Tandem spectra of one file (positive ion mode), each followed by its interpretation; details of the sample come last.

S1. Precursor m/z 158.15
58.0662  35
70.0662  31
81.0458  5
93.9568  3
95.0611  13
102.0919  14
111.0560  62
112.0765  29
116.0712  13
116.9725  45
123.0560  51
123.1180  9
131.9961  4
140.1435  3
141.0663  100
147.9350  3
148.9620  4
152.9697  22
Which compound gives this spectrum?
No formula scored well. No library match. Retention time: 7.4 min.

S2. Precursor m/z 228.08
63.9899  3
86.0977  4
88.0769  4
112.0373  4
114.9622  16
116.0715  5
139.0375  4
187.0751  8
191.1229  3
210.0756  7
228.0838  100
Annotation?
Small ions: 116.0715 C5H10NO2+, 88.0769 C4H10NO+, 86.0977 C5H12N+. No formula scored well. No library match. Retention time: 9.3 min.

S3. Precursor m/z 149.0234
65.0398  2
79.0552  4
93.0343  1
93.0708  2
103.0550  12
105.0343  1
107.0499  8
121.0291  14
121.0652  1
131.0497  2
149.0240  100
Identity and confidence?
Small ions: 93.0343 C6H5O+, 65.0398 C5H5+. No formula scored well. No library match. Retention time: 7.6 min.

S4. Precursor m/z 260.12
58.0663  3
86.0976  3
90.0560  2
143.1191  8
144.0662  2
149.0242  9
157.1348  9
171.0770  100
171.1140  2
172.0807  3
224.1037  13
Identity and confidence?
Small ions: 157.1348 C8H17N2O+, 143.1191 C7H15N2O+. No formula scored well. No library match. Retention time: 7.9 min.

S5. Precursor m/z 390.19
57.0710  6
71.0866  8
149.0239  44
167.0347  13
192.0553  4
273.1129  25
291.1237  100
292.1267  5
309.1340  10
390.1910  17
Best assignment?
Small ions: 71.0866 C5H11+, 57.0710 C4H9+. No formula scored well. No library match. Retention time: 9.0 min.

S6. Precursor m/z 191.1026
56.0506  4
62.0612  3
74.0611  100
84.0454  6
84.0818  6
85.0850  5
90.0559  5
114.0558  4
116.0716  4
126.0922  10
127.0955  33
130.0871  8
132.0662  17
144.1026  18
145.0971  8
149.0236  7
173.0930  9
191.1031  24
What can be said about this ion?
Small ions: 145.0971 C6H13N2O2+, 132.0662 C5H10NO3+, 130.0871 C6H12NO2+, 126.0922 C7H12NO+, 90.0559 C3H8NO2+, 84.0818 C5H10N+, 84.0454 C4H6NO+, 74.0611 C3H8NO+. No formula scored well. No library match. Retention time: 10.2 min.

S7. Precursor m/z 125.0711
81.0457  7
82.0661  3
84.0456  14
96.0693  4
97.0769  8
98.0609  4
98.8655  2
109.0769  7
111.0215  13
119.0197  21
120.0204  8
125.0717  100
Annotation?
Small ions: 109.0769 C6H9N2+, 98.0609 C5H8NO+, 97.0769 C5H9N2+, 84.0456 C4H6NO+, 82.0661 C5H8N+, 81.0457 C4H5N2+. No formula scored well. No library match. Retention time: 8.3 min.

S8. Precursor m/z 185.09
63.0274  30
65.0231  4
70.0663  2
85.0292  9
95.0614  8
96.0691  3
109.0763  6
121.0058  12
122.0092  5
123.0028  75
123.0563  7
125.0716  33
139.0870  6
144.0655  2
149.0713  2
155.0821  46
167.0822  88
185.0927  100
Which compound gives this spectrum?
No formula scored well. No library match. Retention time: 8.3 min.

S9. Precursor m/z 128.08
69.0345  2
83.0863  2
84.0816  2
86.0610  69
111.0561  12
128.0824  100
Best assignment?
No formula scored well. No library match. Retention time: 9.3 min.

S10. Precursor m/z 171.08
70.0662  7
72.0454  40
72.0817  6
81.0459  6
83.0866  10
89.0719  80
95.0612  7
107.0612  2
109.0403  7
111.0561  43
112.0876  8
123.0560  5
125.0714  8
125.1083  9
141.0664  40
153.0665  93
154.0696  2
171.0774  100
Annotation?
Small ions: 83.0866 C6H11+. No formula scored well. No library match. Retention time: 8.6 min.

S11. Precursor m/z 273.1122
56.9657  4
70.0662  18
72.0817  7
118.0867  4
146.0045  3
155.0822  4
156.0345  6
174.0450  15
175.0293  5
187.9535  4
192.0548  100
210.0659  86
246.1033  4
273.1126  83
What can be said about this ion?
Small ions: 72.0817 C4H10N+, 70.0662 C4H8N+. No formula scored well. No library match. Retention time: 9.0 min.

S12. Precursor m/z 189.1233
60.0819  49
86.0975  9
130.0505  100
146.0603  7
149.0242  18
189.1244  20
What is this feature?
Small ions: 130.0505 C5H8NO3+, 86.0975 C5H12N+, 60.0819 C3H10N+. No formula scored well. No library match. Retention time: 8.4 min.

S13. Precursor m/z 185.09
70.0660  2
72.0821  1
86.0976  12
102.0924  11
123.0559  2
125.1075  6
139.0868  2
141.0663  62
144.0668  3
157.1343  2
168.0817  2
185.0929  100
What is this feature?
Small ions: 141.0663 C6H9N2O2+, 102.0924 C5H12NO+, 86.0976 C5H12N+. No formula scored well. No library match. Retention time: 7.1 min.

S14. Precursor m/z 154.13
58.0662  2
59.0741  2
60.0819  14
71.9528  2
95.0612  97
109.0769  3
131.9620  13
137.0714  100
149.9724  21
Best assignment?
No formula scored well. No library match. Retention time: 8.8 min.

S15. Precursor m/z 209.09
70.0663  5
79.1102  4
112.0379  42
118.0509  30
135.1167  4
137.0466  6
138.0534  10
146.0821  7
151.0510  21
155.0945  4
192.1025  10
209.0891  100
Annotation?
Small ions: 146.0821 C6H12NO3+, 118.0509 C4H8NO3+, 70.0663 C4H8N+. No formula scored well. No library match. Retention time: 10.2 min.

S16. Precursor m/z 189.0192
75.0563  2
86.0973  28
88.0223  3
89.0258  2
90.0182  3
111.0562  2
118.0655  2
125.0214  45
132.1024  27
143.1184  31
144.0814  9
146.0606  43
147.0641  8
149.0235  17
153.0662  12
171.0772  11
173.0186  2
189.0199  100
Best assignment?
No formula scored well. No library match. Retention time: 9.0 min.

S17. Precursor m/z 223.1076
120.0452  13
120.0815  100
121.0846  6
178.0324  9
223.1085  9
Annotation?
Small ions: 120.0815 C8H10N+. No formula scored well. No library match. Retention time: 7.0 min.

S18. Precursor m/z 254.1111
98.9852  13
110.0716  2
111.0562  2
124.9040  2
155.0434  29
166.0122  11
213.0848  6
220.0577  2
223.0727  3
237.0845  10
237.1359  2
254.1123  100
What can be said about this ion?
Small ions: 111.0562 C5H7N2O+, 110.0716 C5H8N3+. No formula scored well. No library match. Retention time: 10.2 min.

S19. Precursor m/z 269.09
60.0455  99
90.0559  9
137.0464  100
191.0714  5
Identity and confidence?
Small ions: 90.0559 C3H8NO2+, 60.0455 C2H6NO+. No formula scored well. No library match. Retention time: 6.8 min.

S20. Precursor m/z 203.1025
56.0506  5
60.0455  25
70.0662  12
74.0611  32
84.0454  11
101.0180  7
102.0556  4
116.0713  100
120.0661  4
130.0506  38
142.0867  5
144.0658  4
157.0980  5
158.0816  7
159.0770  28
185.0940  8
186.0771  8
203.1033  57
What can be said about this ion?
Small ions: 159.0770 C6H11N2O3+, 157.0980 C7H13N2O2+, 130.0506 C5H8NO3+, 116.0713 C5H10NO2+, 84.0454 C4H6NO+, 74.0611 C3H8NO+, 70.0662 C4H8N+, 60.0455 C2H6NO+. No formula scored well. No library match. Retention time: 10.3 min.

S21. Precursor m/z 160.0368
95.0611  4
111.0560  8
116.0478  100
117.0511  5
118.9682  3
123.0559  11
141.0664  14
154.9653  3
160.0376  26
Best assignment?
No formula scored well. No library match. Retention time: 7.5 min.

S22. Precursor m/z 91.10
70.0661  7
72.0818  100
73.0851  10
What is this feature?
No formula scored well. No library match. Retention time: 7.2 min.

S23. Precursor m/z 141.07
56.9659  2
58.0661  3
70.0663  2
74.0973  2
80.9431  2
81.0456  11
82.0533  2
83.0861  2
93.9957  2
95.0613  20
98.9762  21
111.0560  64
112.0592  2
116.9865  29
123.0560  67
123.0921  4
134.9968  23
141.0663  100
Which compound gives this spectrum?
No formula scored well. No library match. Retention time: 7.3 min.

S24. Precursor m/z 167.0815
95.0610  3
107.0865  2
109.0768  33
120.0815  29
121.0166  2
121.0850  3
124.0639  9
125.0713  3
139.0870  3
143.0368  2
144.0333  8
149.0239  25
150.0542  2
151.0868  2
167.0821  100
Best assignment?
Small ions: 120.0815 C8H10N+, 109.0768 C6H9N2+, 95.0610 C5H7N2+. No formula scored well. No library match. Retention time: 8.3 min.

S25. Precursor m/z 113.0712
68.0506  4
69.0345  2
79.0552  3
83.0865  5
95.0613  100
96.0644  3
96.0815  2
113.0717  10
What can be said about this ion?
Small ions: 95.0613 C5H7N2+. No formula scored well. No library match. Retention time: 7.0 min.

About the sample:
Acquired on: Q Exactive
Study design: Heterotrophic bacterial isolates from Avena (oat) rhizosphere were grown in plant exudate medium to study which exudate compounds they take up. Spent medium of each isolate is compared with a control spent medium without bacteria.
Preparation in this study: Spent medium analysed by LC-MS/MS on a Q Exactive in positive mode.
Treatment: no bacteria (control)
Run type: medium control
Method: Q Exactive, positive mode, LC-MS/MS
Material: spent medium
Study: Avena isolates exudates uptake
Tags: Avena, isolates, exudates, uptake
Accession: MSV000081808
